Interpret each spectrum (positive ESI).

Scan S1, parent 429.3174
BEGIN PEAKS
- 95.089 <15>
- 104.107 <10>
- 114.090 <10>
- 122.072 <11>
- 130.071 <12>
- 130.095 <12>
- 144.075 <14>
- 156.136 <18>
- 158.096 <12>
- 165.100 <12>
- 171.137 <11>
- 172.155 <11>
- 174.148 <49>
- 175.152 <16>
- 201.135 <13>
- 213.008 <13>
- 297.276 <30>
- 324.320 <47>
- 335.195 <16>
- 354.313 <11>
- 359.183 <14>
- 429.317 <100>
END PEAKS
Mass differences fit C5H8O4 to 297.276. Fragments with one fitting formula: 158.096 C11H12N+, 144.075 C5H10N3O2+, 104.107 C5H14NO+. Commonly read as 104.107 (choline), though other structures fit. Retention 7.2 min.

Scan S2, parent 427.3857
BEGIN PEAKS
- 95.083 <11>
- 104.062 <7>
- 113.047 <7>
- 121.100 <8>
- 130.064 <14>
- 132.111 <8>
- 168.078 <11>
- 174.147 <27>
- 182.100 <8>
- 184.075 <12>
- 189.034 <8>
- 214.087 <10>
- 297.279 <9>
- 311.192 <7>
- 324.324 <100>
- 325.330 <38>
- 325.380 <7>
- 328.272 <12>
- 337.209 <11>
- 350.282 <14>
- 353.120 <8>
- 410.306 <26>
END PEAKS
Ion formula probably C25H51N2O3+. Retention 7.2 min.
Possible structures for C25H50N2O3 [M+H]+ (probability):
- 44% carboxymethyl-dimethyl-[3-(octadecanoylamino)propyl]azanium, CCCCCCCCCCCCCCCCCC(=O)NCCC[N+](C)(C)CC(=O)[O-]
- 56% not listed
Assigned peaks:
- 121.100 C9H13+
- 130.064 C9H8N+
- 168.078 C9H12O3+•
- 174.147 C9H20NO2+
- 297.279 C19H37O2+
- 324.324 C21H42NO+
- 325.380 C23H49+

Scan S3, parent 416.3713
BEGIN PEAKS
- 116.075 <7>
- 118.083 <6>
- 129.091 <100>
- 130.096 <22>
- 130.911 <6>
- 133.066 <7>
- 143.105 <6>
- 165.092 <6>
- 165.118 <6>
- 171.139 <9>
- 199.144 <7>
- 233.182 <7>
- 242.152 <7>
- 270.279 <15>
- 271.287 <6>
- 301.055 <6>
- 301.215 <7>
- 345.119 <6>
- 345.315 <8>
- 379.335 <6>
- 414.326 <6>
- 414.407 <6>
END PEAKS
Ion formula probably C24H50NO4+. Retention 7.2 min.
Possible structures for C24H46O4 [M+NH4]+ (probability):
- 32% Dilauroyl peroxide, CCCCCCCCCCCC(=O)OOC(=O)CCCCCCCCCCC
- 4% Dimethyl docosanedioate, COC(=O)CCCCCCCCCCCCCCCCCCCCC(=O)OC
- 64% not listed
Assigned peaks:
- 129.091 C7H13O2+
- 270.279 C17H36NO+
- 345.315 C24H41O+

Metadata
Sample origin: Homo sapiens
MS platform: maXis
Study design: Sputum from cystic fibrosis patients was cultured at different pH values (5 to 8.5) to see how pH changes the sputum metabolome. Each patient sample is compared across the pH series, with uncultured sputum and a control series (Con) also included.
Sample: treatment: culture in medium at set pH; dose: pH 6.5; clinical group: cystic fibrosis; material: cystic fibrosis sputum
Study: WinCF pH Experiment Dec 2015
MassIVE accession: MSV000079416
